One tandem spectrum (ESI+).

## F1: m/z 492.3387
* 320.329: I = 1000 C22H42N+ (C3H9O6P lost)
* 184.072: I = 402 C5H15NO4P+
* 321.327: I = 248
* 136.078: I = 164 C8H10NO+
* 338.331: I = 159
* 492.345: I = 148 precursor
* 155.014: I = 139
* 339.346: I = 134
* 418.313: I = 124
* 182.077: I = 123
-> Ion formula probably C25H51NO6P+. This scan alone may not settle the call. Retention 6.7 min.

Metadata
Source given for the study: animalia
Acquired on: maXis
Preparation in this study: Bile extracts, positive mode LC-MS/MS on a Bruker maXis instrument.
Material: bile
Method: positive mode LC-MS/MS, maXis
Project: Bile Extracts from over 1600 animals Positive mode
